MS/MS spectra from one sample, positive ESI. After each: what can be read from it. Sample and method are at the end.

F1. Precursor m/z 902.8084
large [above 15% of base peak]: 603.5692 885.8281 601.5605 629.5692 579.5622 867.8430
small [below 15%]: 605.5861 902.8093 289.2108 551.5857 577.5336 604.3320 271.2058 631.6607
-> Tentative composition C57H108NO6+. RT 69.8 min.

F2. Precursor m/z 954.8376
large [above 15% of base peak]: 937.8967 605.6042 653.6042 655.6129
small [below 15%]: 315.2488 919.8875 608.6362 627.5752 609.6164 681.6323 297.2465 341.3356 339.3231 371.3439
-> Ion formula C61H112NO6+; adduct and structure open. A better scan would help confirm this. Some main peaks are unassigned, so the spectrum may be mixed. RT 69.8 min.

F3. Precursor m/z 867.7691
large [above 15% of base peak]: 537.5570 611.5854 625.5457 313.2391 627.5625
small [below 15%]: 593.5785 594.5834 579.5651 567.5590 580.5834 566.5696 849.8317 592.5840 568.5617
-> Tentative composition C57H103O5+. A better scan would help confirm this. RT 69.8 min.

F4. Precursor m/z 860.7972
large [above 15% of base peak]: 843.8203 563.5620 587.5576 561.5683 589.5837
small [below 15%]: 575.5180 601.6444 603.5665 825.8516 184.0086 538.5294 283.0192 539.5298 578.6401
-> Tentative composition C55H106NO5+. A better scan would help confirm this. RT 69.9 min.

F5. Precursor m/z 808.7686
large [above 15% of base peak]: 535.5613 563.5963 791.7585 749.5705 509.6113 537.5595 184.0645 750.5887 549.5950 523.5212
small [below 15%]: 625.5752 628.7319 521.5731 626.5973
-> Tentative composition C51H102NO5+. RT 69.9 min.

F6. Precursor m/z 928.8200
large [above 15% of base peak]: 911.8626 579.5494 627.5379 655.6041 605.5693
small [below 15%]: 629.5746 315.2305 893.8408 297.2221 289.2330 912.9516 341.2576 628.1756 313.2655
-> Tentative composition C57H111NNaO6+. Another ion of the same compound would help confirm this. RT 69.9 min.

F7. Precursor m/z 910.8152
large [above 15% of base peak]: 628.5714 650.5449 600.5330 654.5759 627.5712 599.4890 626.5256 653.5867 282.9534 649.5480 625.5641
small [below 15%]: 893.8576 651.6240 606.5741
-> Tentative composition C59H108NO5+. A better scan would help confirm this. RT 70.0 min.

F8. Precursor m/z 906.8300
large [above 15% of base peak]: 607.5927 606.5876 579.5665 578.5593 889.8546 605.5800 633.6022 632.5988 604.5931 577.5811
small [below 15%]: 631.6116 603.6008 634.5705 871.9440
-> Tentative composition C57H110NO6+. The selected precursor is its M+2 isotope peak. RT 70.1 min.

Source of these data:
Species: Homo sapiens
Instrument: LTQ Orbitrap Velos
Preparation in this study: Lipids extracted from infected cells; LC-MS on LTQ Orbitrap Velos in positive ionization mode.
Strain: 2B4
Material: cells
Method: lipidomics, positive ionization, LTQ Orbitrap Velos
Treatment: icSARS-CoV delta ORF6 mutant infection
Dose: MOI 5
Time: 72 h post-infection
Study: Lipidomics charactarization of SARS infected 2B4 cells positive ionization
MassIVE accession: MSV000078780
